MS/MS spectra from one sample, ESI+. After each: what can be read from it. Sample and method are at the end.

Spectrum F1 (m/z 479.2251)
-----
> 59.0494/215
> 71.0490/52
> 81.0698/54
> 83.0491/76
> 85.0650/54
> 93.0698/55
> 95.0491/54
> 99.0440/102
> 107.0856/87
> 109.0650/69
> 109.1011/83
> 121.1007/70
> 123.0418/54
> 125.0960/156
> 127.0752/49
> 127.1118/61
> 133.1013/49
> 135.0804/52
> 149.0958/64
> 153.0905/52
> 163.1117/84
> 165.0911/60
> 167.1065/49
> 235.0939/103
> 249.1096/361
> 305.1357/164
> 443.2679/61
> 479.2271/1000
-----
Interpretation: Ion C23H36NaO9+, likely [M+Na]+ of C23H36O9; structure open. Retention 298 s.
Assigned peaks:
  59.0494: C3H7O+
  71.0490: C4H7O+
  81.0698: C6H9+
  83.0491: C5H7O+
  85.0650: C5H9O+
  93.0698: C7H9+
  95.0491: C6H7O+
  99.0440: C5H7O2+
  107.0856: C8H11+
  109.0650: C7H9O+
  109.1011: C8H13+
  121.1007: C9H13+
  123.0418: C5H8NaO2+
  125.0960: C8H13O+
  127.0752: C7H11O2+
  127.1118: C8H15O+
  133.1013: C10H13+
  135.0804: C9H11O+
  149.0958: C10H13O+
  153.0905: C9H13O2+
  163.1117: C11H15O+
  165.0911: C10H13O2+
  167.1065: C10H15O2+
  235.0939: C11H16NaO4+
  249.1096: C12H18NaO4+
  305.1357: C15H22NaO5+
  479.2271: C23H36NaO9+ precursor

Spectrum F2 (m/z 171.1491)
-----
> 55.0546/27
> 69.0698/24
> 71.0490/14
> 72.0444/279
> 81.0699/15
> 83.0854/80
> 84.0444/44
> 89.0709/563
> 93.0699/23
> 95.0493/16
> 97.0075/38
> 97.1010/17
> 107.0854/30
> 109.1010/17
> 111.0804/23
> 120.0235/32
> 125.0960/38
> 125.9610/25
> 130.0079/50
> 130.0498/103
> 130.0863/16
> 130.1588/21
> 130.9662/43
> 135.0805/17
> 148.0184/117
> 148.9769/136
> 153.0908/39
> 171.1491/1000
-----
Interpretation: Tentatively 3-Cyclohexyl-1,1-dimethylurea, CN(C)C(=O)NC1CCCCC1 (C9H18N2O, [M+H]+). Retention 298 s.
Assigned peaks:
  55.0546: C4H7+
  69.0698: C5H9+
  72.0444: C3H6NO+ loss of C6H13N
  83.0854: C6H11+ loss of C3H8N2O
  84.0444: C4H6NO+ loss of C5H13N
  89.0709: C3H9N2O+ loss of C6H10
  93.0699: C7H9+ loss of C2H10N2O
  107.0854: C8H11+ loss of CH8N2O
  111.0804: C7H11O+ loss of C2H8N2
  125.0960: C8H13O+ loss of CH6N2
  171.1491: C9H19N2O+ precursor
Possible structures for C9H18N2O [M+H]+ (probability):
  0.52 3-Cyclohexyl-1,1-dimethylurea, CN(C)C(=O)NC1CCCCC1
  0.48 not listed

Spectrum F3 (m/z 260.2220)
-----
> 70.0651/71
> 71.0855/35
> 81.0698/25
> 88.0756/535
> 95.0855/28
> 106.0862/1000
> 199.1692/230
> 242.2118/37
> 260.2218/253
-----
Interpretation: Likely N,N-bis(2-hydroxyethyl)decanamide, CCCCCCCCCC(=O)N(CCO)CCO (C14H29NO3, [M+H]+). Likely class: Fatty Acyls. Retention 299 s.
Assigned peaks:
  70.0651: C4H8N+
  88.0756: C4H10NO+
  106.0862: C4H12NO2+ (*N(CCO)CCO)
  199.1692: C12H23O2+ loss of C2H7NO
  260.2218: C14H30NO3+ precursor
Possible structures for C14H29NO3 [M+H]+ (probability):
  0.77 N,N-bis(2-hydroxyethyl)decanamide, CCCCCCCCCC(=O)N(CCO)CCO
  0.23 not listed

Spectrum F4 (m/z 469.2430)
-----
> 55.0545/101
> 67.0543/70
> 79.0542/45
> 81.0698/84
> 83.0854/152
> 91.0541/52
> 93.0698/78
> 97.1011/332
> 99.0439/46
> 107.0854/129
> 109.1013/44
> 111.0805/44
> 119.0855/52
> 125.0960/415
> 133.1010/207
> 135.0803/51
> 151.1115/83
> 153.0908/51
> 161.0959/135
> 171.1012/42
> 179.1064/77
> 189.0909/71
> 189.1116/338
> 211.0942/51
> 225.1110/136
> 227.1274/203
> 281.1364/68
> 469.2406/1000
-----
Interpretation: Ion formula probably C24H37O9+. Retention 300 s.
Assigned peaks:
  55.0545: C4H7+
  67.0543: C5H7+
  79.0542: C6H7+
  81.0698: C6H9+
  83.0854: C6H11+
  91.0541: C7H7+
  93.0698: C7H9+
  97.1011: C7H13+
  99.0439: C5H7O2+
  107.0854: C8H11+
  109.1013: C8H13+
  111.0805: C7H11O+
  119.0855: C9H11+
  125.0960: C8H13O+
  133.1010: C10H13+
  135.0803: C9H11O+
  151.1115: C10H15O+
  153.0908: C9H13O2+
  161.0959: C11H13O+
  171.1012: C9H15O3+
  179.1064: C11H15O2+
  189.0909: C12H13O2+
  189.1116: C9H17O4+
  225.1110: C12H17O4+
  227.1274: C12H19O4+
  469.2406: C24H37O9+ precursor

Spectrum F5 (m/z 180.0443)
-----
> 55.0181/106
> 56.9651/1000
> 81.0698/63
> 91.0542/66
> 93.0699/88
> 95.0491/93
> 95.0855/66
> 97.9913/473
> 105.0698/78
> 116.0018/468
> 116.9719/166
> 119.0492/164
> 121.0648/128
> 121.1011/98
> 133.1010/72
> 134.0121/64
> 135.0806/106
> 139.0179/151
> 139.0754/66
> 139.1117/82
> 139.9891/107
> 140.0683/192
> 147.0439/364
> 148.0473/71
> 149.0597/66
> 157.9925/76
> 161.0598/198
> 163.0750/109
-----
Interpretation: Small ions: 105.0698 C8H9+, 55.0181 C3H3O+. Retention 300 s.

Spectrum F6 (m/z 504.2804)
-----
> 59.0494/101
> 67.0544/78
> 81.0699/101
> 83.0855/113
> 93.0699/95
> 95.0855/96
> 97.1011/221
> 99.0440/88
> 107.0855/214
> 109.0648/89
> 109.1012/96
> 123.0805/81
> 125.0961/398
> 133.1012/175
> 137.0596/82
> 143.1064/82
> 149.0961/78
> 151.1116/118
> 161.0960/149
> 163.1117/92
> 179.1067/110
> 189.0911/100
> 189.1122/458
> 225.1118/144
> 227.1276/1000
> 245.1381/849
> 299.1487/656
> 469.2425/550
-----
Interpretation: Ion formula probably C24H42NO10+. Retention 300 s.
Assigned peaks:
  59.0494: C3H7O+
  67.0544: C5H7+
  81.0699: C6H9+
  83.0855: C6H11+
  93.0699: C7H9+
  95.0855: C7H11+
  97.1011: C7H13+
  99.0440: C5H7O2+
  107.0855: C8H11+
  109.0648: C7H9O+
  109.1012: C8H13+
  123.0805: C8H11O+
  125.0961: C8H13O+
  133.1012: C10H13+
  137.0596: C8H9O2+
  143.1064: C8H15O2+
  149.0961: C10H13O+
  151.1116: C10H15O+
  161.0960: C11H13O+
  163.1117: C11H15O+
  179.1067: C11H15O2+
  189.0911: C12H13O2+
  189.1122: C9H17O4+
  225.1118: C12H17O4+
  227.1276: C12H19O4+
  245.1381: C12H21O5+
  299.1487: C15H23O6+
  469.2425: C24H37O9+ loss of H2O + NH3

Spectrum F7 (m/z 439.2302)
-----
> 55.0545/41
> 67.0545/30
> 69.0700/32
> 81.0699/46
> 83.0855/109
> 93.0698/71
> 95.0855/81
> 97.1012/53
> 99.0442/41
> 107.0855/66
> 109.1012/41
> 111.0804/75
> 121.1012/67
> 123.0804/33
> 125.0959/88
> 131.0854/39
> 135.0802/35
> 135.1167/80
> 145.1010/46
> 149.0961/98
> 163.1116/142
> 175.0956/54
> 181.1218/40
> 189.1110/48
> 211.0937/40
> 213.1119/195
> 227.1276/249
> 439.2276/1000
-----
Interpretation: Ion C21H36NaO8+, likely [M+Na]+ of C21H36O8; structure open. This scan alone may not settle the call. Retention 301 s.
Assigned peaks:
  55.0545: C4H7+
  67.0545: C5H7+
  69.0700: C5H9+
  81.0699: C6H9+
  83.0855: C6H11+
  93.0698: C7H9+
  95.0855: C7H11+
  97.1012: C7H13+
  99.0442: C5H7O2+
  107.0855: C8H11+
  109.1012: C8H13+
  111.0804: C7H11O+
  121.1012: C9H13+
  123.0804: C8H11O+
  125.0959: C8H13O+
  131.0854: C10H11+
  135.0802: C9H11O+
  135.1167: C10H15+
  145.1010: C11H13+
  149.0961: C10H13O+
  163.1116: C11H15O+
  175.0956: C8H15O4+
  181.1218: C11H17O2+
  211.0937: C9H16NaO4+
  213.1119: C11H17O4+
  227.1276: C12H19O4+
  439.2276: C21H36NaO8+ precursor

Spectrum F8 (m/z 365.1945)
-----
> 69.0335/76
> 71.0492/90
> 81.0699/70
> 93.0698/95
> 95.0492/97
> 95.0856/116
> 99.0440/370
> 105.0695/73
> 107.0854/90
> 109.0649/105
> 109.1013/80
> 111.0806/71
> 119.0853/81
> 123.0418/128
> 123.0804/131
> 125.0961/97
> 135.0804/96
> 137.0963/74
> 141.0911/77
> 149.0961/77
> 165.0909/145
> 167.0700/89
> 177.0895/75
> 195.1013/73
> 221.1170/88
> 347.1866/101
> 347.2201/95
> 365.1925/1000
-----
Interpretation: Formula candidates: C20H29O6+ (85% of fragment height). The first would be C20H28O6 as [M+H]+. If C20H29O6+: main product ions: 221.1170 C13H17O3+, 195.1013 C11H15O3+, 167.0700 C9H11O3+, 165.0909 C10H13O2+, 149.0961 C10H13O+, 141.0911 C8H13O2+, 137.0963 C9H13O+, 135.0804 C9H11O+, 125.0961 C8H13O+, 123.0804 C8H11O+, 119.0853 C9H11+, 111.0806 C7H11O+, 109.1013 C8H13+, 109.0649 C7H9O+, 107.0854 C8H11+, 105.0695 C8H9+, 99.0440 C5H7O2+, 95.0856 C7H11+, 95.0492 C6H7O+, 93.0698 C7H9+, 81.0699 C6H9+, 71.0492 C4H7O+, 69.0335 C4H5O+. Retention 302 s.

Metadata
Source given for the study: built environment
MS platform: Q Exactive
Study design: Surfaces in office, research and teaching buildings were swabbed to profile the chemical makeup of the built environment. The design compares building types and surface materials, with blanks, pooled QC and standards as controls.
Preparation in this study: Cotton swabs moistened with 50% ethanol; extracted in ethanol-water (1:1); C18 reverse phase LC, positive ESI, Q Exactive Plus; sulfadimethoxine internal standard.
This injection: extract: 50% ethanol; material: linoleum surface swab; setting: office building; method: C18 positive ESI Q Exactive Plus; surface location: floor_addIfOfficeOrLab
Title: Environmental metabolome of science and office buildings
